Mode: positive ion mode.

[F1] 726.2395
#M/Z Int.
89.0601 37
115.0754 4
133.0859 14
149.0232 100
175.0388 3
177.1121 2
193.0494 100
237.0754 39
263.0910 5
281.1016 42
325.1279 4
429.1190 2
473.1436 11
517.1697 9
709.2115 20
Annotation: Ion C36H40NO15+, likely [M+NH4]+ of C36H36O15; structure open. Class: Carboxylic acids and derivatives. (p = 0.84). Retention time: 6.5 min.
Fragment ions: 89.0601 C4H9O2+ | 115.0754 C6H11O2+ | 133.0859 C6H13O3+ | 149.0232 C8H5O3+ | 193.0494 C10H9O4+ | 237.0754 C12H13O5+ | 263.0910 C14H15O5+ | 281.1016 C14H17O6+ | 473.1436 C24H25O10+ | 517.1697 C26H29O11+ | 709.2115 C36H37O15+ (NH3 lost)
Candidates for C36H36O15 [M+NH4]+, with the chance of each: 0.09 O=C1OCCOCCOC(=O)c2ccccc2C(=O)OCCOCCOC(=O)c2ccccc2C(=O)OCCOCCOC(=O)c2ccccc21 (in silico) | 0.04 O=C1OCCOCCOCCOC(=O)c2ccccc2C(=O)OCCOC(=O)c2ccccc2C(=O)OCCOCCOC(=O)c2ccccc21 (in silico) | 0.87 not listed

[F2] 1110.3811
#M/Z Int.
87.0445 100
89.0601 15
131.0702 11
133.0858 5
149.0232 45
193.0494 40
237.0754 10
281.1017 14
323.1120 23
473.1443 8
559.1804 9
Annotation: Tentative composition C54H64NO24+. (p = 0.70). Retention time: 6.5 min.
Fragment ions: 87.0445 C4H7O2+ | 89.0601 C4H9O2+ | 131.0702 C6H11O3+ | 133.0858 C6H13O3+ | 149.0232 C8H5O3+ | 193.0494 C10H9O4+ | 237.0754 C12H13O5+ | 281.1017 C14H17O6+ | 323.1120 C16H19O7+ | 473.1443 C24H25O10+
Candidates for C54H60O24 [M+NH4]+, with the chance of each: 0.16 CC(=O)OCCOCCOC(=O)c1ccccc1C(=O)OCCOCCOC(=O)c1ccccc1C(=O)OCCOCCOC(=O)c1ccccc1C(=O)OCCOCCOC(=O)c1ccccc1C(=O)OCCOCCO (in silico) | 0.84 not listed

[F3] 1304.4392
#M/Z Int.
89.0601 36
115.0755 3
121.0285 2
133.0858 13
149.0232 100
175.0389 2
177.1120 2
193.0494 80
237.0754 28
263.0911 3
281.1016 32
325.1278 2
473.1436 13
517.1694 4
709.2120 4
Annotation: By mass alone: 133.0858 C6H13O3+, 89.0601 C4H9O2+. Commonly read as 89.0601 (polyethylene glycol unit), though other structures fit. Retention time: 6.4 min.

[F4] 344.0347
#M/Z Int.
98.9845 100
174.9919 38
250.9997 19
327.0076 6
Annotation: Ion C9H22Cl3NO4P+, likely [M+NH4]+ of C9H18Cl3O4P; structure open. Retention time: 6.3 min.

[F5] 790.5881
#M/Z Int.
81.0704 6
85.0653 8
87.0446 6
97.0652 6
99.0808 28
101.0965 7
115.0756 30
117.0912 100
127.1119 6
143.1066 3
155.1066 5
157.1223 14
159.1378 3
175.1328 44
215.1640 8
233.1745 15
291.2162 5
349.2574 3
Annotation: Likely CC(O)COC(C)COC(C)COC(C)COC(C)COC(C)COC(C)COC(C)COC(C)COC(C)COC(C)COC(C)COC(C)CO (C39H80O14, [M+NH4]+). Class: Organooxygen compounds. (p = 0.75). Retention time: 6.5 min.
Fragment ions: 81.0704 C6H9+ | 85.0653 C5H9O+ | 87.0446 C4H7O2+ | 97.0652 C6H9O+ | 99.0808 C6H11O+ | 101.0965 C6H13O+ | 115.0756 C6H11O2+ | 117.0912 C6H13O2+ | 127.1119 C8H15O+ | 155.1066 C9H15O2+ | 157.1223 C9H17O2+ | 175.1328 C9H19O3+ | 215.1640 C12H23O3+ | 233.1745 C12H25O4+ | 291.2162 C15H31O5+
Candidates for C39H80O14 [M+NH4]+, with the chance of each: 0.75 CC(O)COC(C)COC(C)COC(C)COC(C)COC(C)COC(C)COC(C)COC(C)COC(C)COC(C)COC(C)COC(C)CO | 0.25 not listed

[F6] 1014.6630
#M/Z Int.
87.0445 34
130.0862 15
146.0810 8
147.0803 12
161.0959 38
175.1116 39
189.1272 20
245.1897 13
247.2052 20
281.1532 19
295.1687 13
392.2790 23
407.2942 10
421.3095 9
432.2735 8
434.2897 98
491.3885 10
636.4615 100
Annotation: By mass alone: 146.0810 C6H12NO3+, 130.0862 C6H12NO2+, 87.0445 C4H7O2+. Retention time: 6.6 min.

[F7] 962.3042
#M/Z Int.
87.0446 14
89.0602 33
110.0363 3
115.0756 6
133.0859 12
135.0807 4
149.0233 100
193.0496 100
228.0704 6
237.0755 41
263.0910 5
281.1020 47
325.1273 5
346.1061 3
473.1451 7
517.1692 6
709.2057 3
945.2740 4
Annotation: By mass alone: 133.0859 C6H13O3+, 115.0756 C6H11O2+, 89.0602 C4H9O2+, 87.0446 C4H7O2+. Commonly read as 89.0602 (polyethylene glycol unit), though other structures fit. Retention time: 6.6 min.

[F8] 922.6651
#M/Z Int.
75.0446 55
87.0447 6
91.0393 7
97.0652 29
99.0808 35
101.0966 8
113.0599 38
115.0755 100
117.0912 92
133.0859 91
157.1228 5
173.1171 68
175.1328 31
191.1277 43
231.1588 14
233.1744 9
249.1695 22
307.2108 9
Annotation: Tentative composition C45H96NO17+. (p = 0.58). Retention time: 6.4 min.
Fragment ions: 75.0446 C3H7O2+ | 87.0447 C4H7O2+ | 91.0393 C3H7O3+ | 97.0652 C6H9O+ | 99.0808 C6H11O+ | 101.0966 C6H13O+ | 113.0599 C6H9O2+ | 115.0755 C6H11O2+ | 117.0912 C6H13O2+ | 133.0859 C6H13O3+ | 157.1228 C9H17O2+ | 173.1171 C9H17O3+ | 175.1328 C9H19O3+ | 191.1277 C9H19O4+ | 231.1588 C12H23O4+ | 233.1744 C12H25O4+ | 249.1695 C12H25O5+ | 307.2108 C15H31O6+

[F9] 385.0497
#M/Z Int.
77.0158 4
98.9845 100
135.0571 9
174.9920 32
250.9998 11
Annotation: Ion C12H25Cl3O5P+, likely [M+H]+ of C12H24Cl3O5P; structure open. Retention time: 6.4 min.

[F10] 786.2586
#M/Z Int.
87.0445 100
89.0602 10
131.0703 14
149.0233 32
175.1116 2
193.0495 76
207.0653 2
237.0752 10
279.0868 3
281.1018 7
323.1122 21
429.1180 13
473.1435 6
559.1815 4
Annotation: Tentative composition C38H44NO17+. (p = 0.60). Retention time: 6.4 min.
Fragment ions: 87.0445 C4H7O2+ | 89.0602 C4H9O2+ | 131.0703 C6H11O3+ | 149.0233 C8H5O3+ | 193.0495 C10H9O4+ | 237.0752 C12H13O5+ | 281.1018 C14H17O6+ | 323.1122 C16H19O7+ | 429.1180 C22H21O9+ | 473.1435 C24H25O10+ | 559.1815 C28H31O12+
Candidates for C38H40O17 [M+NH4]+, with the chance of each: 0.16 CC(=O)OCCOCCOC(=O)c1ccccc1C(=O)OCCOCCOC(=O)c1ccccc1C(=O)OCCOCCOC(=O)c1ccccc1C(=O)O (in silico) | 0.84 not listed

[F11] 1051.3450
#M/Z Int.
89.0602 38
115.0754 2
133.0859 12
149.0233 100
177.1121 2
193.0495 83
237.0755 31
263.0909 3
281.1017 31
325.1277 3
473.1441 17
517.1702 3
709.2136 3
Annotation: Tentative composition C52H59O23+. (p = 0.61). Retention time: 6.3 min.
Fragment ions: 89.0602 C4H9O2+ | 133.0859 C6H13O3+ | 149.0233 C8H5O3+ | 193.0495 C10H9O4+ | 237.0755 C12H13O5+ | 281.1017 C14H17O6+ | 473.1441 C24H25O10+
Candidates for C52H58O23 [M+H]+, with the chance of each: 0.16 Cochphthester G, O=C(OCCOCCO)c1ccccc1C(=O)OCCOCCOC(=O)c1ccccc1C(=O)OCCOCCOC(=O)c1ccccc1C(=O)OCCOCCOC(=O)c1ccccc1C(=O)OCCOCCO | 0.06 O=C(OCCO)c1ccccc1C(=O)OCCOCCOC(=O)c1ccccc1C(=O)OCCOCCOC(=O)c1ccccc1C(=O)OCCOCCOC(=O)c1ccccc1C(=O)OCCOCCOCCO (in silico) | 0.03 O=C(O)c1ccccc1C(=O)OCCOCCOCCOCCOC(=O)c1ccccc1C(=O)OCCOCCOC(=O)c1ccccc1C(=O)OCCOCCOCCOCCOC(=O)c1ccccc1C(=O)O (in silico) | 0.75 not listed

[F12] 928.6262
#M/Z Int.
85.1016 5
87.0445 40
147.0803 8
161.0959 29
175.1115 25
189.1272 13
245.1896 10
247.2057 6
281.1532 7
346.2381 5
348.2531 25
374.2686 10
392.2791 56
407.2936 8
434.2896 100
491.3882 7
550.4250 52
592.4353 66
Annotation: By mass alone: 87.0445 C4H7O2+, 85.1016 C6H13+. Retention time: 6.5 min.

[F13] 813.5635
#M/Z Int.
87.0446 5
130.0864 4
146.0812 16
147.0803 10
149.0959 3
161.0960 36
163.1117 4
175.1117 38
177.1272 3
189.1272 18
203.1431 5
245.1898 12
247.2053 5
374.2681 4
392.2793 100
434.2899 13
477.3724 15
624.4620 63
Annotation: By mass alone: 146.0812 C6H12NO3+, 87.0446 C4H7O2+. Retention time: 6.6 min.

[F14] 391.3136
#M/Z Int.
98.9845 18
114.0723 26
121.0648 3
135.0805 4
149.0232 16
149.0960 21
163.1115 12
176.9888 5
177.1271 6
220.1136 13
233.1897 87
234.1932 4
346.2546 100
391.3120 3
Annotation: By mass alone: 163.1115 C11H15O+, 149.0960 C10H13O+. Retention time: 6.5 min.

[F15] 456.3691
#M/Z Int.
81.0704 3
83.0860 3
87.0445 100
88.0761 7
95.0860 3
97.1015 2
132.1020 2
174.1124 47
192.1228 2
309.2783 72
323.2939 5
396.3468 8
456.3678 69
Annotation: Ion C26H50NO5+, likely [M+H]+ of C26H49NO5; structure open. (p = 0.83). Retention time: 6.4 min.
Fragment ions: 87.0445 C4H7O2+ | 88.0761 C4H10NO+ | 174.1124 C8H16NO3+ | 309.2783 C20H37O2+ | 323.2939 C21H39O2+ | 396.3468 C24H46NO3+ (C2H4O2 lost) | 456.3678 precursor
Candidates for C26H49NO5 [M+H]+, with the chance of each: 0.22 CCCCCCCCC=CCCCCCCCC(=O)OCCN(CCO)CCOC(C)=O (in silico) | 0.78 not listed

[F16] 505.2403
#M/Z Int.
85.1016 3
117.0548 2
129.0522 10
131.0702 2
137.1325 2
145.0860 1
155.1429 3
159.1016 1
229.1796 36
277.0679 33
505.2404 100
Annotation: Ion C25H38NaO9+, likely [M+Na]+ of C25H38O9; structure open. (p = 0.76). Retention time: 6.5 min.
Fragment ions: 85.1016 C6H13+ | 117.0548 C5H9O3+ | 129.0522 C4H10NaO3+ | 131.0702 C6H11O3+ | 137.1325 C10H17+ | 145.0860 C7H13O3+ | 155.1429 C10H19O+ | 229.1796 C13H25O3+ | 277.0679 C12H14NaO6+ | 505.2404 precursor
Candidates for C25H38O9 [M+Na]+, with the chance of each: 0.15 CCCCCCCCCC(=O)OCC(O)COC(=O)c1ccccc1C(=O)OCCOCCO (in silico) | 0.85 not listed

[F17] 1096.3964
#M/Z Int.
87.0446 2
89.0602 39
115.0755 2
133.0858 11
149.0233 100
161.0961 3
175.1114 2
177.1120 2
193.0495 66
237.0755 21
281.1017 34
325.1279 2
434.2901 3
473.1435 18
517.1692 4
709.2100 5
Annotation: By mass alone: 133.0858 C6H13O3+, 89.0602 C4H9O2+. Commonly read as 89.0602 (polyethylene glycol unit), though other structures fit. Retention time: 6.4 min.

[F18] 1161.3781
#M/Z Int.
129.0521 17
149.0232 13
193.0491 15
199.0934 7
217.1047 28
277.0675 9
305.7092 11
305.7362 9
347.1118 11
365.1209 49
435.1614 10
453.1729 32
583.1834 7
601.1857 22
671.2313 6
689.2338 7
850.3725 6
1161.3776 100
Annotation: Ion C56H66NaO25+, likely [M+Na]+ of C56H66O25; structure open. This ion alone may not settle the call. (p = 0.83). Retention time: 6.3 min.
Fragment ions: 129.0521 C4H10NaO3+ | 149.0232 C8H5O3+ | 193.0491 C10H9O4+ | 199.0934 C8H16NaO4+ | 217.1047 C8H18NaO5+ | 277.0675 C12H14NaO6+ | 347.1118 C18H19O7+ | 365.1209 C16H22NaO8+ | 435.1614 C20H28NaO9+ | 453.1729 C20H30NaO10+ | 1161.3776 precursor

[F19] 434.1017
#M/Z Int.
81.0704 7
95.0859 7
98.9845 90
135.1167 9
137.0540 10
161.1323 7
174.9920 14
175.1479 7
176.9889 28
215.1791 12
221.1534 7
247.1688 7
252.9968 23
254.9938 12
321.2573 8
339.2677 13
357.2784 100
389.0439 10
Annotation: Precursor loses C2H7N to 389.0439. By mass alone: 161.1323 C12H17+, 135.1167 C10H15+, 95.0859 C7H11+, 81.0704 C6H9+. Retention time: 6.4 min.

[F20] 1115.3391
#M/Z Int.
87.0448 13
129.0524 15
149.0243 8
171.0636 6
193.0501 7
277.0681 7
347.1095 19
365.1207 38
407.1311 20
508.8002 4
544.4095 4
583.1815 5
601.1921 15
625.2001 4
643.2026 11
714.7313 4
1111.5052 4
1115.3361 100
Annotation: Ion C54H60NaO24+, likely [M+Na]+ of C54H60O24; structure open. (p = 0.87). Retention time: 6.5 min.
Fragment ions: 87.0448 C4H7O2+ | 129.0524 C4H10NaO3+ | 149.0243 C8H5O3+ | 171.0636 C6H12NaO4+ | 193.0501 C10H9O4+ | 277.0681 C12H14NaO6+ | 347.1095 C16H20NaO7+ | 365.1207 C16H22NaO8+ | 407.1311 C18H24NaO9+ | 643.2026 C32H35O14+ | 1115.3361 precursor
Candidates for C54H60O24 [M+Na]+, with the chance of each: 0.16 CC(=O)OCCOCCOC(=O)c1ccccc1C(=O)OCCOCCOC(=O)c1ccccc1C(=O)OCCOCCOC(=O)c1ccccc1C(=O)OCCOCCOC(=O)c1ccccc1C(=O)OCCOCCO (in silico) | 0.84 not listed

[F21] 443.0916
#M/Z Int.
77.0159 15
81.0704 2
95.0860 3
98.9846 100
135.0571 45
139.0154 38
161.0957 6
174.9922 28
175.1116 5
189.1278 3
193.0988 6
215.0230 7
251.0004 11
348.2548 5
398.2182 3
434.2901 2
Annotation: By mass alone: 161.0957 C11H13O+. Candidate ion formulas, none certain: C23H21Cl2N2O3+ (84% of fragment height). Retention time: 6.6 min.

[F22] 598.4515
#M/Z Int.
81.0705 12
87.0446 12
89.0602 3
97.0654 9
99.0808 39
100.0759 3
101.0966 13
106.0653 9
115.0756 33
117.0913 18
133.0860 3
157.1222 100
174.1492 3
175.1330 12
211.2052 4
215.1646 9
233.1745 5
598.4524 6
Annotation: Ion C30H64NO10+, likely [M+NH4]+ of C30H60O10; structure open. Class: Organooxygen compounds. (p = 0.89). Retention time: 6.6 min.
Fragment ions: 81.0705 C6H9+ | 87.0446 C4H7O2+ | 97.0654 C6H9O+ | 99.0808 C6H11O+ | 101.0966 C6H13O+ | 115.0756 C6H11O2+ | 117.0913 C6H13O2+ | 157.1222 C9H17O2+ | 175.1330 C9H19O3+ | 211.2052 C14H27O+ | 215.1646 C12H23O3+ | 233.1745 C12H25O4+ | 598.4524 precursor
Candidates for C30H60O10 [M+NH4]+, with the chance of each: 0.16 C=CCOCC(C)OCC(C)OCC(C)OCC(C)OCC(C)OCC(C)OCC(C)OCC(C)OCC(C)O (in silico) | 0.04 C=CCOC(C)COC(C)COC(C)COC(C)COC(C)COC(C)COC(C)COC(C)COC(C)CO (in silico) | 0.03 1,5,9,13,17,21,25,29,33,37-decaoxacyclotetracontane, C1COCCCOCCCOCCCOCCCOCCCOCCCOCCCOCCCOCCCOC1 | 0.77 not listed

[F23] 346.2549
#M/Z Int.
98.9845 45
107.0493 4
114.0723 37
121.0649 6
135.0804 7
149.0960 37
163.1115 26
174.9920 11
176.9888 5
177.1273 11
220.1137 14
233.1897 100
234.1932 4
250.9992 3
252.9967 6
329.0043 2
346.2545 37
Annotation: By mass alone: 135.0804 C9H11O+, 121.0649 C8H9O+. Retention time: 6.5 min.

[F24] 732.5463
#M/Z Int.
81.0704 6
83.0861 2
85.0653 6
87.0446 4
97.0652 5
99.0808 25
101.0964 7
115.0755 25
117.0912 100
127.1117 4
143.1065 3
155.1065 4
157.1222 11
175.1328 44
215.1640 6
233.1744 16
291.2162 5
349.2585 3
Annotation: Likely PPG (12), CC(O)COC(C)COC(C)COC(C)COC(C)COC(C)COC(C)COC(C)COC(C)COC(C)COC(C)COC(C)CO (C36H74O13, [M+NH4]+). Class: Organooxygen compounds. (p = 0.88). Retention time: 6.4 min.
Fragment ions: 81.0704 C6H9+ | 85.0653 C5H9O+ | 87.0446 C4H7O2+ | 97.0652 C6H9O+ | 99.0808 C6H11O+ | 101.0964 C6H13O+ | 115.0755 C6H11O2+ | 117.0912 C6H13O2+ | 127.1117 C8H15O+ | 155.1065 C9H15O2+ | 157.1222 C9H17O2+ | 175.1328 C9H19O3+ | 215.1640 C12H23O3+ | 233.1744 C12H25O4+ | 291.2162 C15H31O5+
Candidates for C36H74O13 [M+NH4]+, with the chance of each: 0.88 PPG (12), CC(O)COC(C)COC(C)COC(C)COC(C)COC(C)COC(C)COC(C)COC(C)COC(C)COC(C)COC(C)CO | 0.12 not listed

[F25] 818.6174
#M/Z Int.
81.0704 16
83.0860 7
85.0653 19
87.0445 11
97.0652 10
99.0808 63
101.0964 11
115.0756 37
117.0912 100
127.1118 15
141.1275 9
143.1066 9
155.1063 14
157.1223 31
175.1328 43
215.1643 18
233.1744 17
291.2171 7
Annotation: Tentative composition C41H88NO14+. (p = 0.59). Retention time: 6.6 min.
Fragment ions: 81.0704 C6H9+ | 83.0860 C6H11+ | 85.0653 C5H9O+ | 87.0445 C4H7O2+ | 97.0652 C6H9O+ | 99.0808 C6H11O+ | 101.0964 C6H13O+ | 115.0756 C6H11O2+ | 117.0912 C6H13O2+ | 127.1118 C8H15O+ | 141.1275 C9H17O+ | 143.1066 C8H15O2+ | 155.1063 C9H15O2+ | 157.1223 C9H17O2+ | 175.1328 C9H19O3+ | 215.1643 C12H23O3+ | 233.1744 C12H25O4+ | 291.2171 C15H31O5+

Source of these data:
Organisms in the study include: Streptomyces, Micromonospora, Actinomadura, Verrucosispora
MS platform: Q Exactive
Preparation in this study: Strains grown 7 days in medium A1 at 30 C, broth extracted with EtOAc, dissolved in MeOH at 2 mg/mL; Vanquish UHPLC, Kinetex C18 column, Q Exactive positive mode DDA.
Material: bacterial culture crude extract
Method: Q Exactive, C18, positive mode
Time: 7 days
Extract: ethyl acetate
Strain: PTE-016
Medium: medium A1
Study: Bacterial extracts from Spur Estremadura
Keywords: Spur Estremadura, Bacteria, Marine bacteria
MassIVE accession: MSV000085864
